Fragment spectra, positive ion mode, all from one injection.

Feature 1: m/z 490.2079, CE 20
	MZ 112.0760 i 25.2 annotation C6H10NO+
	MZ 164.1073 i 2.6
	MZ 229.0865 i 19.6 annotation C14H13O3+
	MZ 242.0556 i 2.3
	MZ 263.7555 i 2.3
	MZ 278.2196 i 2.4
	MZ 295.2287 i 2.0
	MZ 296.2314 i 3.3
	MZ 314.1758 i 100.0 annotation C19H24NO3+ (C6H8O6 lost)
	MZ 314.2690 i 2.9
	MZ 385.1311 i 2.4
	MZ 403.9863 i 2.1
	MZ 444.1432 i 3.5
	MZ 490.2095 i 9.5 annotation precursor
Annotation: Tentative composition C25H32NO9+. Estimated probability 0.66.

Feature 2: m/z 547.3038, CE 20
	MZ 89.0599 i 8.0 annotation C4H9O2+
	MZ 130.0498 i 2.8 annotation C5H8NO3+
	MZ 133.0860 i 7.9 annotation C6H13O3+
	MZ 177.1119 i 3.0 annotation C8H17O4+
	MZ 299.2369 i 2.2 annotation C21H31O+
	MZ 301.0936 i 2.2
	MZ 307.1906 i 3.6 annotation C18H27O4+
	MZ 362.1946 i 2.7
	MZ 368.2811 i 7.0 annotation C21H38NO4+ (C5H9NO4S lost)
	MZ 369.2878 i 2.1
	MZ 371.1832 i 3.4
	MZ 371.2195 i 4.4
	MZ 418.2625 i 2.3 annotation C21H40NO5S+ (C5H7NO3 lost)
	MZ 547.3052 i 100.0 annotation precursor
Annotation: Tentative composition C26H47N2O8S+. The call may need more than this one scan. Estimated probability 0.56.
Possible structures for C26H43NO8S [M+NH4]+ (probability): CC(CCC(=O)NCC(=O)O)C1CCC2C3C(O)CC4CC(OS(=O)(=O)O)CCC4(C)C3CCC12C, p=0.08; glycochenodeoxycholic acid 7-sulfate, CC(CCC(=O)NCC(=O)O)C1CCC2C3C(OS(=O)(=O)O)CC4CC(O)CCC4(C)C3CCC12C, p=0.03; none of these, p=0.89

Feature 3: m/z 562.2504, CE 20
	MZ 127.0389 i 5.2 annotation C6H7O3+
	MZ 145.0497 i 4.1 annotation C6H9O4+
	MZ 161.1328 i 54.5 annotation C12H17+
	MZ 207.1383 i 16.8 annotation C13H19O2+
	MZ 333.1704 i 5.2 annotation C19H25O5+
	MZ 351.1808 i 100.0 annotation C19H27O6+
	MZ 385.3096 i 2.9
	MZ 386.1499 i 3.0
	MZ 386.3151 i 5.6
	MZ 405.1564 i 4.8
	MZ 435.1693 i 3.1
	MZ 447.1683 i 3.0
	MZ 521.1692 i 5.0
	MZ 527.2122 i 2.9
Annotation: C25H40NO13+; most likely C25H36O13 as [M+NH4]+. No structure assigned. This scan alone may not settle the call. Estimated probability 0.92.

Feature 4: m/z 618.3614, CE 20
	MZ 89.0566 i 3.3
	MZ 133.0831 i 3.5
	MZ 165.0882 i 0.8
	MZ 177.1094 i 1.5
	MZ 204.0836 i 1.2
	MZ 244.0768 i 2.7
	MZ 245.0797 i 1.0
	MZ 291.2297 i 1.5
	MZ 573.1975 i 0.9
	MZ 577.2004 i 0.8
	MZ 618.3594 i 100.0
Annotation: Ion formula C32H53NNaO9+; adduct and structure open. This scan alone may not settle the call.

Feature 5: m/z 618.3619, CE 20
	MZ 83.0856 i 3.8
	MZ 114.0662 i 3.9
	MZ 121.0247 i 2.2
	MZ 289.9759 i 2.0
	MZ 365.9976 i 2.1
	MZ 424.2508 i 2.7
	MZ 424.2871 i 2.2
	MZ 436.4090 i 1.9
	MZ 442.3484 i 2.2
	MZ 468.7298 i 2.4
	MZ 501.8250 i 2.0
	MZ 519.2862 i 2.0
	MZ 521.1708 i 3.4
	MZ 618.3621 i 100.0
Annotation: Ion formula C32H53NNaO9+; adduct and structure open. This scan alone may not settle the call.

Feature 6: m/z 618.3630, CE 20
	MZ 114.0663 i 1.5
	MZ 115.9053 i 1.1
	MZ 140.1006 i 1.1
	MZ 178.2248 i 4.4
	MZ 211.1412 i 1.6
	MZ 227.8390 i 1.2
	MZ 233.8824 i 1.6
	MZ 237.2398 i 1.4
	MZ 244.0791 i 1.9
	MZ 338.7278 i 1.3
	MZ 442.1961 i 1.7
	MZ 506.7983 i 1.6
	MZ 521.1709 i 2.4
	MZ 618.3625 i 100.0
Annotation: Tentative composition C32H53NNaO9+. This scan alone may not settle the call.

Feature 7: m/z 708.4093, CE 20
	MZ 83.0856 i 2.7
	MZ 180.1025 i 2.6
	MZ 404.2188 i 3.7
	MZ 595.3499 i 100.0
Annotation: Formula candidates: C39H59NNaO9+ (score 0.15, explains 58%).

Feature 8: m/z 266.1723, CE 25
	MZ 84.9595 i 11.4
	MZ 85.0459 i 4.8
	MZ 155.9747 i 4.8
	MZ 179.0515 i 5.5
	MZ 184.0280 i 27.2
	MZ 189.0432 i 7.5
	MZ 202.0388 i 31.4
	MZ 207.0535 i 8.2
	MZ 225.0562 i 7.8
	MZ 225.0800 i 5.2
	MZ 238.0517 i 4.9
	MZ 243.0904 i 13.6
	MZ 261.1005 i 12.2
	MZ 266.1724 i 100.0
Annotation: Tentative composition C13H25NNaO3+. This ion alone may not settle the call.

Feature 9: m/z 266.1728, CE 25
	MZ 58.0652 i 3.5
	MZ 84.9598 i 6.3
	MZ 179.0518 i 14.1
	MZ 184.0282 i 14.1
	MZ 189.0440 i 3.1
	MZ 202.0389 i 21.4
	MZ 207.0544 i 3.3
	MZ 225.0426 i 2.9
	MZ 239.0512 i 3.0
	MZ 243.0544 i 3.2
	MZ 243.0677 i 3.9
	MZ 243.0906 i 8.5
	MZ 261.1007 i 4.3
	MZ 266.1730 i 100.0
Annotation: Ion formula C13H25NNaO3+; adduct and structure open. This ion alone may not settle the call.

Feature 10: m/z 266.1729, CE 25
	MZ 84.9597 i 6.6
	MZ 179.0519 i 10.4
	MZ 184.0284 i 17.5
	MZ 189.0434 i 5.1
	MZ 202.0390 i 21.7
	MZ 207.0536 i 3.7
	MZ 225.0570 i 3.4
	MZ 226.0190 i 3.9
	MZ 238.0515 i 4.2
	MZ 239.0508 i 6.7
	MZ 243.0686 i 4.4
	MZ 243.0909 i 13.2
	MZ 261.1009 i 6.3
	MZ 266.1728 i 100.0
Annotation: Ion formula C13H25NNaO3+; adduct and structure open. This ion alone may not settle the call.

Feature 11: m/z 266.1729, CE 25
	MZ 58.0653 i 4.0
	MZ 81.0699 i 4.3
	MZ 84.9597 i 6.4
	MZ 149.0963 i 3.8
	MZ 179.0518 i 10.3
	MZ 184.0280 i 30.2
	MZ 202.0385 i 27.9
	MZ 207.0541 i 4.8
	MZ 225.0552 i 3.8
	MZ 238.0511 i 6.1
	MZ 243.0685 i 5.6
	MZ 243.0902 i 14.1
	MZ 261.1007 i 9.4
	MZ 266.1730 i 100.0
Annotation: Ion formula C13H25NNaO3+; adduct and structure open. This ion alone may not settle the call.

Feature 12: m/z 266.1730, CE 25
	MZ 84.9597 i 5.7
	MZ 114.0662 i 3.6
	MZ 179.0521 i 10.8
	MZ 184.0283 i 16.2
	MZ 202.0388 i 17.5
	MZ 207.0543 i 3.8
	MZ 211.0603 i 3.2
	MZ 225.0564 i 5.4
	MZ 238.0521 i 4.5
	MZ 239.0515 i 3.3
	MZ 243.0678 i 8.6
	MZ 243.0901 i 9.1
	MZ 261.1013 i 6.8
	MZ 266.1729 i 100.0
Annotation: Ion formula C13H25NNaO3+; adduct and structure open. This ion alone may not settle the call.

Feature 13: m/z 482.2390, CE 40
	MZ 86.0967 i 23.0 annotation C5H12N+
	MZ 95.0856 i 3.2
	MZ 123.0440 i 2.6
	MZ 151.0755 i 3.3
	MZ 279.1275 i 3.6
	MZ 280.1307 i 8.1
	MZ 287.1031 i 15.5
	MZ 298.1418 i 4.1
	MZ 305.1054 i 2.5
	MZ 306.1771 i 3.4
	MZ 306.2071 i 100.0 annotation C18H28NO3+ (C6H8O6 lost)
	MZ 311.1405 i 3.0
	MZ 324.1205 i 6.9
	MZ 459.2046 i 2.6
Annotation: Tentative composition C24H36NO9+. Estimated probability 0.62.

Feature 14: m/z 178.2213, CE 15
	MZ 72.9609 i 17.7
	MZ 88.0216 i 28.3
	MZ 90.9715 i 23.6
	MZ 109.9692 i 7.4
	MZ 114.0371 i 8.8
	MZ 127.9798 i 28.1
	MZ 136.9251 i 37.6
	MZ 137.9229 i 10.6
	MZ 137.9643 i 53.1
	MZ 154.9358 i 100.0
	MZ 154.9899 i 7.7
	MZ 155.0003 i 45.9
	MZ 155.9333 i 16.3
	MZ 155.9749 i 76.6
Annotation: Unknown.

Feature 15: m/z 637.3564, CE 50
	MZ 107.0853 i 4.2 annotation C8H11+
	MZ 136.9734 i 4.2
	MZ 160.2038 i 4.5
	MZ 178.2271 i 17.0
	MZ 189.0299 i 4.9
	MZ 199.0212 i 4.2 annotation C6H8NaO6+
	MZ 228.2302 i 4.1
	MZ 253.9094 i 3.9
	MZ 259.0741 i 4.1
	MZ 281.1400 i 4.4
	MZ 315.0900 i 4.2
	MZ 461.3235 i 100.0 annotation C26H46NaO5+ (C6H8O6 lost)
	MZ 501.2859 i 4.6 annotation C29H41O7+ (C3H13NaO4 lost)
	MZ 606.5378 i 4.2
Annotation: Tentative composition C32H54NaO11+. This scan alone may not settle the call. Estimated probability 0.79.

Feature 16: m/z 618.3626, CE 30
	MZ 83.0856 i 3.4 annotation C6H11+
	MZ 114.0662 i 2.2
	MZ 202.0845 i 2.1 annotation C10H13NNaO2+
	MZ 226.0686 i 3.0 annotation C8H13NNaO5+
	MZ 244.0799 i 17.9 annotation C8H15NNaO6+
	MZ 245.0829 i 3.8
	MZ 246.0844 i 3.2
	MZ 304.0730 i 5.2
	MZ 346.0833 i 2.0
	MZ 363.1491 i 3.3
	MZ 442.3463 i 2.1
	MZ 493.2491 i 2.0
	MZ 498.3192 i 3.3 annotation C28H45NNaO5+ (C4H8O4 lost)
	MZ 618.3620 i 100.0 annotation precursor
Annotation: [M+Na]+ of C32H53NO9; a weak lead is CC(=O)NC1C(OC2CCC3(C)C(C2)CC(O)C2C3CCC3(C)C(C(C)CCC(=O)O)CCC23)OC(CO)C(O)C1O or something close to it. This scan alone may not settle the call. Estimated probability 0.50.
Possible structures for C32H53NO9 [M+Na]+ (probability): CC(=O)NC1C(OC2CCC3(C)C(C2)CC(O)C2C3CCC3(C)C(C(C)CCC(=O)O)CCC23)OC(CO)C(O)C1O, p=0.11; CC(=O)NC1C(OC2CC3C4CCC(C(C)CCC(=O)O)C4(C)CCC3C3(C)CCC(O)CC23)OC(CO)C(O)C1O, p=0.09; CC(=O)NC1C(OC2CCC3(C)C(CCC4C3CC(O)C3(C)C(C(C)CCC(=O)O)CCC43)C2)OC(CO)C(O)C1O, p=0.08; CC(=O)NC1C(OC2CC3CC(O)CCC3(C)C3CCC4(C)C(C(C)CCC(=O)O)CCC4C23)OC(CO)C(O)C1O, p=0.05; CC(=O)NC1C(OC2CCC3(C)C(C2)C(O)CC2C4CCC(C(C)CCC(=O)O)C4(C)CCC23)OC(CO)C(O)C1O, p=0.04; none of these, p=0.63

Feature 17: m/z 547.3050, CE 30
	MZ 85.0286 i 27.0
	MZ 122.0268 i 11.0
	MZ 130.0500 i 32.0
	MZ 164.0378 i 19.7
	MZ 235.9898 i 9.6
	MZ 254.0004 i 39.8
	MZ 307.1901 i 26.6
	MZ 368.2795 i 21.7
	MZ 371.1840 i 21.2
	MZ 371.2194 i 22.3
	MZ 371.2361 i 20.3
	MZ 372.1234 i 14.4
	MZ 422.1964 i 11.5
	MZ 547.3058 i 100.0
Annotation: Low-mass fragments fit 130.0500 C5H8NO3+, 85.0286 C4H5O2+.

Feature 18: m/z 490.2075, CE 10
	MZ 112.0757 i 6.9 annotation C6H10NO+
	MZ 229.0859 i 4.7 annotation C14H13O3+
	MZ 314.1751 i 100.0 annotation C19H24NO3+ (C6H8O6 lost)
	MZ 490.2074 i 97.4 annotation precursor
Annotation: Tentative composition C25H32NO9+. Estimated probability 0.66.

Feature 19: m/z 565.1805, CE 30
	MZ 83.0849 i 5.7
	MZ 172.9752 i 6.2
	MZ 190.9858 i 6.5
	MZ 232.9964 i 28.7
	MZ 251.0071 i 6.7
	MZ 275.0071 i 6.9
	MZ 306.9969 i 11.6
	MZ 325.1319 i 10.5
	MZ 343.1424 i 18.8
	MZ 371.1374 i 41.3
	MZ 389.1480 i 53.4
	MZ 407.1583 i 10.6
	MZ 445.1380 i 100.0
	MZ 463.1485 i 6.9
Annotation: Mass differences fit C6H8O6 to 389.1480. Formula candidates: C20H37O16S+ (score 0.15, explains 90%).

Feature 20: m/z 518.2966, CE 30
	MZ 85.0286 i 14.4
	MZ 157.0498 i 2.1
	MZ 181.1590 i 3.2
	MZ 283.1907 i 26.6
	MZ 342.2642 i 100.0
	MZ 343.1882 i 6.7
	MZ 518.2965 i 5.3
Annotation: Mass differences fit C6H8O6 to 342.2642. Formula candidates: C25H44NO10+ (score 0.87, explains 91%). The first would be C25H40O10 as [M+NH4]+. If C25H44NO10+: assigned ions: 342.2642 C19H36NO4+, 283.1907 C16H27O4+, 85.0286 C4H5O2+.

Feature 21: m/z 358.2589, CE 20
	MZ 60.0810 i 40.6 annotation C3H10N+
	MZ 81.0701 i 60.0 annotation C6H9+
	MZ 82.0734 i 25.9
	MZ 85.0286 i 27.5 annotation C4H5O2+
	MZ 95.0858 i 38.6 annotation C7H11+
	MZ 96.0891 i 20.4
	MZ 137.1327 i 92.2 annotation C10H17+
	MZ 138.1360 i 93.9
	MZ 144.1020 i 7.7 annotation C7H14NO2+
	MZ 145.0497 i 15.8 annotation C6H9O4+
	MZ 155.1433 i 83.9 annotation C10H19O+
	MZ 156.1466 i 87.8
	MZ 299.1857 i 20.0 annotation C16H27O5+ (C3H9N lost)
	MZ 300.1890 i 100.0
Annotation: Ion formula C19H36NO5+; adduct and structure open. Estimated probability 0.96.

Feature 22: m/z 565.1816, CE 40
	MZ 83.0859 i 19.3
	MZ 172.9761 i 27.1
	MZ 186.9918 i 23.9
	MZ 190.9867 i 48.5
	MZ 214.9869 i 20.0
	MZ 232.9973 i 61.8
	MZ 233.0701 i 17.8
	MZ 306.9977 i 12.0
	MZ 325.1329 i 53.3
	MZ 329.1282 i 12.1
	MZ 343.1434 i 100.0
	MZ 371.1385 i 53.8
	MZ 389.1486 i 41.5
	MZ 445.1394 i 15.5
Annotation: Mass differences fit C6H8O6 to 389.1486. Low-mass fragments fit 83.0859 C6H11+.

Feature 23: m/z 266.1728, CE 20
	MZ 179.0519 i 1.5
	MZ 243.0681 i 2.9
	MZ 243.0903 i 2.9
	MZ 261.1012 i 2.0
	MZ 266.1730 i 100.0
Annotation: Ion formula C13H25NNaO3+; adduct and structure open. This ion alone may not settle the call.

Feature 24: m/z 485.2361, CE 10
	MZ 114.0662 i 1.3
	MZ 168.7887 i 1.4
	MZ 178.2255 i 1.7
	MZ 291.2325 i 2.3 annotation C19H31O2+ (C3H7NaO8 lost)
	MZ 309.2034 i 23.5 annotation C16H30NaO4+ (C6H8O6 lost)
	MZ 309.2443 i 3.3
	MZ 376.6582 i 1.3
	MZ 381.1285 i 1.4
	MZ 413.7087 i 1.3
	MZ 441.1937 i 1.6
	MZ 449.1329 i 2.8
	MZ 454.3934 i 1.3
	MZ 467.2283 i 1.6
	MZ 485.2372 i 100.0 annotation precursor
Annotation: C22H38NaO10+; most likely C22H38O10 as [M+Na]+. No structure assigned. This scan alone may not settle the call. Estimated probability 0.90.

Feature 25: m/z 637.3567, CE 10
	MZ 83.9051 i 1.6
	MZ 95.0816 i 1.3
	MZ 109.8544 i 1.6
	MZ 184.8910 i 1.7
	MZ 189.8852 i 0.9
	MZ 196.2101 i 1.3
	MZ 216.0925 i 1.8
	MZ 243.9097 i 1.5
	MZ 265.1061 i 1.6
	MZ 396.1230 i 1.7
	MZ 407.7129 i 1.6
	MZ 418.9990 i 1.5
	MZ 461.3254 i 18.0 annotation C26H46NaO5+ (C6H8O6 lost)
	MZ 637.3567 i 100.0 annotation precursor
Annotation: Tentative composition C32H54NaO11+. This scan alone may not settle the call. Estimated probability 0.79.

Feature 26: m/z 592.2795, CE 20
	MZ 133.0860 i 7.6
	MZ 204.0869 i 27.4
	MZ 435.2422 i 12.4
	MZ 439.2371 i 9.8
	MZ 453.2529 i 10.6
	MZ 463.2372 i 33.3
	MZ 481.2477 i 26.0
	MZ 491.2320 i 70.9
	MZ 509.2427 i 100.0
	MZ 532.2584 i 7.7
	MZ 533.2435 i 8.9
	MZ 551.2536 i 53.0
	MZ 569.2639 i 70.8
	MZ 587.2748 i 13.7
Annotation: Mass differences fit C5H7NO3 to 463.2372. Low-mass fragments fit 133.0860 C6H13O3+.

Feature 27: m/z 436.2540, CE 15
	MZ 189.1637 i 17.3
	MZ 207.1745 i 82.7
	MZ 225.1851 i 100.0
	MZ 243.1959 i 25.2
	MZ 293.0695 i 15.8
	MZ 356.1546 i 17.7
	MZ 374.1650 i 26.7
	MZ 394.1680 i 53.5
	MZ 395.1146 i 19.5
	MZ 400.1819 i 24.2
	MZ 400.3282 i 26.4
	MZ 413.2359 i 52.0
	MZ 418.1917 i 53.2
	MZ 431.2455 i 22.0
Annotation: C20H38NO9+; most likely C20H34O9 as [M+NH4]+. No structure assigned.

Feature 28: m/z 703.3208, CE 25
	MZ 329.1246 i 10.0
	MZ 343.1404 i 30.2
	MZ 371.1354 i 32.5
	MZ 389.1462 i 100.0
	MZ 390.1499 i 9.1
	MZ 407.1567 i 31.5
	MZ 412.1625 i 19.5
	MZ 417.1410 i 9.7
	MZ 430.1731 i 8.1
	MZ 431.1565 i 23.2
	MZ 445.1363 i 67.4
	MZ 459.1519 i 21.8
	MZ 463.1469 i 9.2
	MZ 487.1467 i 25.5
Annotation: Unknown.

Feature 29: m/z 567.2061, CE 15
	MZ 190.1835 i 2.8
	MZ 302.9286 i 1.9
	MZ 367.0458 i 3.0
	MZ 379.1568 i 2.6
	MZ 391.1257 i 3.2
	MZ 391.1737 i 82.9 annotation C19H28NaO7+ (C6H8O6 lost)
	MZ 391.2473 i 6.4
	MZ 433.1322 i 4.9 annotation C16H26NaO12+ (C9H10O lost)
	MZ 465.3056 i 3.0
	MZ 478.7119 i 2.8
	MZ 513.2861 i 9.8
	MZ 531.2972 i 4.5
	MZ 567.2067 i 100.0 annotation precursor
Annotation: Tentative composition C25H36NaO13+. Estimated probability 0.56.

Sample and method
Species named by the depositors: Homo sapiens
Data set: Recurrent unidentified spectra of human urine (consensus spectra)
